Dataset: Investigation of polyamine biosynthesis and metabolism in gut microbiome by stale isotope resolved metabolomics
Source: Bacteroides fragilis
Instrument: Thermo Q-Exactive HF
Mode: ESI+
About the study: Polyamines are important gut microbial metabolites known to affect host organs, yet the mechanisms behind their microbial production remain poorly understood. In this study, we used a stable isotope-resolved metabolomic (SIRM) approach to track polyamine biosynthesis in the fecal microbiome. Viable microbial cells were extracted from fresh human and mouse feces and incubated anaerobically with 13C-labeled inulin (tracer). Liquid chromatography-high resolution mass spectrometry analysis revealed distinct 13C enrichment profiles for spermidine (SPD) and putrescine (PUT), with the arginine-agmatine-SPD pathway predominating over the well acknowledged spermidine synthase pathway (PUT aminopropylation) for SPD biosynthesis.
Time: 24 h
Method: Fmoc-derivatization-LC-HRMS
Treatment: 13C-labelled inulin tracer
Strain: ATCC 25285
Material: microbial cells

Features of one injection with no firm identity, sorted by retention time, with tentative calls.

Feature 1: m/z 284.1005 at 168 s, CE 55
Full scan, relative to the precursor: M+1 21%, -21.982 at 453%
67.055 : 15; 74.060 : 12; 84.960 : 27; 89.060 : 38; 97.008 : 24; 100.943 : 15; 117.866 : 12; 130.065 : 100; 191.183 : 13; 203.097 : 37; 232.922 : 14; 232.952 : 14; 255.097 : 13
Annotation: Small ions: 89.060 C4H9O2+, 74.060 C3H8NO+, 67.055 C5H7+. Possible markers: 89.060 (polyethylene glycol unit).

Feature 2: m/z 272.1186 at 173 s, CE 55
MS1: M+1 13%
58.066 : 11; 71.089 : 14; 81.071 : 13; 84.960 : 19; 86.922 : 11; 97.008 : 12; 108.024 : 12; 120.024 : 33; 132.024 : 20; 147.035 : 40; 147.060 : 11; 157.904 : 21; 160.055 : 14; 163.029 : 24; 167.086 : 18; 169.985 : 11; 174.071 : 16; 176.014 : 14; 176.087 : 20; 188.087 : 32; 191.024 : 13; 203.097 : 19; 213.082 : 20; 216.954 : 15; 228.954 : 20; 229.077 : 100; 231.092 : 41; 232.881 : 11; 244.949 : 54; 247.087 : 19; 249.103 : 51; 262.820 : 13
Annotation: Small ions: 81.071 C6H9+, 58.066 C3H8N+.

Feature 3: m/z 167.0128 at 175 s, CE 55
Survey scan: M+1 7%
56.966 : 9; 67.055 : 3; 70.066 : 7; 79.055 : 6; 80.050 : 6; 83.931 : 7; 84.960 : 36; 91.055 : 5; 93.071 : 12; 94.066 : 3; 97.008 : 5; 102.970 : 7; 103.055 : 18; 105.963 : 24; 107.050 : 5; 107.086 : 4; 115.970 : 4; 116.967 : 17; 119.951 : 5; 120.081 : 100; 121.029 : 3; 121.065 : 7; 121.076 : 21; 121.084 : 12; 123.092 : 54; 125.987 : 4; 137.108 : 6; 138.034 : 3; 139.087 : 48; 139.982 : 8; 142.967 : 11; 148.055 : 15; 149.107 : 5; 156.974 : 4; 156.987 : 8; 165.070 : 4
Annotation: No annotation.

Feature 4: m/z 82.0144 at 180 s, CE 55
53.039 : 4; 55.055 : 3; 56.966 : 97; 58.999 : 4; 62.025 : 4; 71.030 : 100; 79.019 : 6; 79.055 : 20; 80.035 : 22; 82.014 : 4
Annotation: No annotation. The spectrum may be mixed.

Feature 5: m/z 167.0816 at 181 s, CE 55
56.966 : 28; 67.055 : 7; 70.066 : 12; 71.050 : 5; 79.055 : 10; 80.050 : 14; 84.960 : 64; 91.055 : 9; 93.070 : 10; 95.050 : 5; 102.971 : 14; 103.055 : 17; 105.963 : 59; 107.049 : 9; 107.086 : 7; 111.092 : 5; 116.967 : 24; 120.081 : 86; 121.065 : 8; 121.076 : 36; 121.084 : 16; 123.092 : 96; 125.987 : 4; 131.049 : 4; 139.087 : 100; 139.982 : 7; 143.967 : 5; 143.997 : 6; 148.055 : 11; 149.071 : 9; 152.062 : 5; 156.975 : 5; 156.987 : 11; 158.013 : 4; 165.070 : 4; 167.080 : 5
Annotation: C8H11N2O2+; most likely C8H10N2O2 as [M+H]+. No structure assigned. The spectrum may be mixed.

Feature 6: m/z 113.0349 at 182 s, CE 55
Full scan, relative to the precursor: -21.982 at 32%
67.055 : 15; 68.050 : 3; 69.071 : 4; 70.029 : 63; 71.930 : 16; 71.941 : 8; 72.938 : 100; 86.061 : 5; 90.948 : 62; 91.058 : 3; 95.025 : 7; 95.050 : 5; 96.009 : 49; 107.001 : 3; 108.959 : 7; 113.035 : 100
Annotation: Ion formula C4H5N2O2+; adduct and structure open.

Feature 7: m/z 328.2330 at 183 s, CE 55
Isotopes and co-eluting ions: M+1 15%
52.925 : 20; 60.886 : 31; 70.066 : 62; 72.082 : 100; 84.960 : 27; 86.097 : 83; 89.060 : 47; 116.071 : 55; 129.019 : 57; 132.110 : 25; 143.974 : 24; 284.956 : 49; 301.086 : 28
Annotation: Small ions: 116.071 C5H10NO2+, 89.060 C4H9O2+, 86.097 C5H12N+, 72.082 C4H10N+, 70.066 C4H8N+. Possible markers: 89.060 (polyethylene glycol unit), 86.097 (leucine or isoleucine immonium), 70.066 (proline immonium).

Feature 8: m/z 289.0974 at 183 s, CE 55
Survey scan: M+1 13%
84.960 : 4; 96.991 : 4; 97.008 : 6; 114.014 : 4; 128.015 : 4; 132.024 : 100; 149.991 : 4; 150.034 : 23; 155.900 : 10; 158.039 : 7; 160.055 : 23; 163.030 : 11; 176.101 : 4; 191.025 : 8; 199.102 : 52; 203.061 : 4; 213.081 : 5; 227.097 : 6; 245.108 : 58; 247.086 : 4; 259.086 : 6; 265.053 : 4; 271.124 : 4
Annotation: Losses from the precursor: CO2 to 245.108, C5H7NO3 to 160.055.

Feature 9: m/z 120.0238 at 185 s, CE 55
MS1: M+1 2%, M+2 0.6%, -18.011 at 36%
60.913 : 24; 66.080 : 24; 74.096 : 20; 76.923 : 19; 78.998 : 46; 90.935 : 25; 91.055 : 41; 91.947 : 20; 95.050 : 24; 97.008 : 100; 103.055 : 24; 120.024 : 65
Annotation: Unknown.

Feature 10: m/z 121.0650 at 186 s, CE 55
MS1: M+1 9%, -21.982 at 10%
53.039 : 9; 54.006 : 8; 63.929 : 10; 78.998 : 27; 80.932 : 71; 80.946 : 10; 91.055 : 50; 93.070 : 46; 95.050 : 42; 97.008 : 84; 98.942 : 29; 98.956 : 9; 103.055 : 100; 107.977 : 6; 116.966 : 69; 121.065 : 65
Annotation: Ion formula C8H9O+; adduct and structure open.

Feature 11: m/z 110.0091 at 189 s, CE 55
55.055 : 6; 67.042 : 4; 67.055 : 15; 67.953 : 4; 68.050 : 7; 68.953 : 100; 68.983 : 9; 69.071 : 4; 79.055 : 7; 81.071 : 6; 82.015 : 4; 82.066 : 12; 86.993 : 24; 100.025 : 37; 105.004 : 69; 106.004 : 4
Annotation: Unknown. The spectrum may be mixed.

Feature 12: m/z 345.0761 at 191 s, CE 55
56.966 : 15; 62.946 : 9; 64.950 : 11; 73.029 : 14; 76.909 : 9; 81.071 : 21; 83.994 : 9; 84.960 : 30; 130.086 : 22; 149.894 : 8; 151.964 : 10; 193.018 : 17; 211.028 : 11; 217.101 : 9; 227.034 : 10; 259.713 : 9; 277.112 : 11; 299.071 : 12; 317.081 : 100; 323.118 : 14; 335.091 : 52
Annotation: Losses from the precursor: CH2O2 to 299.071. Small ions: 130.086 C6H12NO2+, 81.071 C6H9+, 73.029 C3H5O2+.

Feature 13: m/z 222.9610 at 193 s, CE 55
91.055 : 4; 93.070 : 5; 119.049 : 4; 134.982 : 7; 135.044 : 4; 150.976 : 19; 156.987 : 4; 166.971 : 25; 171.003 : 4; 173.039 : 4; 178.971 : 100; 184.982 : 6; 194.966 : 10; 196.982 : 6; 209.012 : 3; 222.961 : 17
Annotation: Reads as inorganic or metal-containing ion. (p = 0.80)

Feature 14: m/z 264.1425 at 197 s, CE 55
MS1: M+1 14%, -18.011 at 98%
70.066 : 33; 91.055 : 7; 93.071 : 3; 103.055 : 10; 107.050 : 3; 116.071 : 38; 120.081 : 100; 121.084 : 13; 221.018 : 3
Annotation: Small ions: 120.081 C8H10N+, 103.055 C8H7+, 91.055 C7H7+, 70.066 C4H8N+. Possible markers: 120.081 (phenylalanine immonium), 70.066 (proline immonium).

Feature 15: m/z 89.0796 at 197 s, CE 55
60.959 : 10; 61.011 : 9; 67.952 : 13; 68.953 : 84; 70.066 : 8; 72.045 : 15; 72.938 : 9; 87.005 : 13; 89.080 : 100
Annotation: No confident match or formula. The spectrum may be mixed.

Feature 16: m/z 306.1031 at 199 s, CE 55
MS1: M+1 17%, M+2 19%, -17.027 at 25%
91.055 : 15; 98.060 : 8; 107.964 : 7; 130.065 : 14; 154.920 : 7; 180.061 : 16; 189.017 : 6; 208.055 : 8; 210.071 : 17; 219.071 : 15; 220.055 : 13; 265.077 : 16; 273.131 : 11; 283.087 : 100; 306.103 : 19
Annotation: Small ions: 98.060 C5H8NO+, 91.055 C7H7+.
